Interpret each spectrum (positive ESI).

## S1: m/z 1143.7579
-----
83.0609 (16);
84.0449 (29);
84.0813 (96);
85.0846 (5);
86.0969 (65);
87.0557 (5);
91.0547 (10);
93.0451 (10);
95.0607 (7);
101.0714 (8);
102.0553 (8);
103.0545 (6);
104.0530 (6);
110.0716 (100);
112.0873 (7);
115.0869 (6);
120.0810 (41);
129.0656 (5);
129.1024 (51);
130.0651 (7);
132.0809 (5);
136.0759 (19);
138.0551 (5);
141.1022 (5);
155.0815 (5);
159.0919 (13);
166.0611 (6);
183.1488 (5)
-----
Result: Best ion formula, uncertain: C56H99N14O11+. Estimated probability 0.54. Observed at 2.6 min.
Peak assignments: 83.0609 C4H7N2+ | 84.0449 C4H6NO+ | 84.0813 C5H10N+ | 86.0969 C5H12N+ | 87.0557 C3H7N2O+ | 91.0547 C7H7+ | 93.0451 C5H5N2+ | 95.0607 C5H7N2+ | 101.0714 C4H9N2O+ | 102.0553 C4H8NO2+ | 103.0545 C8H7+ | 110.0716 C5H8N3+ | 112.0873 C5H10N3+ | 115.0869 C5H11N2O+ | 120.0810 C8H10N+ | 129.0656 C5H9N2O2+ | 129.1024 C6H13N2O+ | 130.0651 C9H8N+ | 132.0809 C9H10N+ | 136.0759 C8H10NO+ | 138.0551 C7H8NO2+ | 141.1022 C7H13N2O+ | 155.0815 C7H11N2O2+ | 159.0919 C10H11N2+ | 166.0611 C7H8N3O2+ | 183.1488 C10H19N2O+

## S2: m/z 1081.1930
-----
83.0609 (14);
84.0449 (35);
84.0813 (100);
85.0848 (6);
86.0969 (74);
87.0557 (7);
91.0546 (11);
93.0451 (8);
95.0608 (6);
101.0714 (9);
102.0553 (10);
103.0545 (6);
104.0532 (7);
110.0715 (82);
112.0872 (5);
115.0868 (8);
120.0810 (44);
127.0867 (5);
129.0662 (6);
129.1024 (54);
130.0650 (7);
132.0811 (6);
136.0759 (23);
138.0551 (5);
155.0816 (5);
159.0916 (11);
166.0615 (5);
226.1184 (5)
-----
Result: Small ions: 159.0916 C10H11N2+, 132.0811 C9H10N+, 130.0650 C9H8N+, 129.0662 C5H9N2O2+, 120.0810 C8H10N+, 115.0868 C5H11N2O+, 110.0715 C5H8N3+, 103.0545 C8H7+, 102.0553 C4H8NO2+, 101.0714 C4H9N2O+, 95.0608 C5H7N2+, 93.0451 C5H5N2+, 91.0546 C7H7+, 87.0557 C3H7N2O+, 86.0969 C5H12N+, 84.0813 C5H10N+, 84.0449 C4H6NO+, 83.0609 C4H7N2+. Often a marker: 120.0810 (phenylalanine immonium), 110.0715 (histidine immonium), 84.0813 (lysine or pipecolate immonium); isomers are possible. Observed at 2.6 min.

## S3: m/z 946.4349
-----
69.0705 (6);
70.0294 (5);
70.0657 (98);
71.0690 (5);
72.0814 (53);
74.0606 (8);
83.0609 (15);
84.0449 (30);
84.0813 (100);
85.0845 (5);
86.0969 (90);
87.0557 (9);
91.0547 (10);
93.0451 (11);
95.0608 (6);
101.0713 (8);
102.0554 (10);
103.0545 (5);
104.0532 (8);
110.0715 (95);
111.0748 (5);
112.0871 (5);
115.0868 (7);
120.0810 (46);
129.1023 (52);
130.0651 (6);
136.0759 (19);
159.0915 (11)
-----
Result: Small ions: 159.0915 C10H11N2+, 130.0651 C9H8N+, 120.0810 C8H10N+, 115.0868 C5H11N2O+, 110.0715 C5H8N3+, 103.0545 C8H7+, 102.0554 C4H8NO2+, 101.0713 C4H9N2O+, 95.0608 C5H7N2+, 93.0451 C5H5N2+, 91.0547 C7H7+, 87.0557 C3H7N2O+, 86.0969 C5H12N+, 84.0813 C5H10N+, 84.0449 C4H6NO+, 83.0609 C4H7N2+, 74.0606 C3H8NO+, 72.0814 C4H10N+, 70.0657 C4H8N+, 69.0705 C5H9+. Often a marker: 120.0810 (phenylalanine immonium), 110.0715 (histidine immonium), 84.0813 (lysine or pipecolate immonium); isomers are possible. Observed at 2.6 min.

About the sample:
Source: Golden Syrian hamster
MS platform: Q Exactive Plus
Method: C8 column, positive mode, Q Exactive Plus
Health: uninfected
Treatment: no antibiotics
Material: spleen
Project: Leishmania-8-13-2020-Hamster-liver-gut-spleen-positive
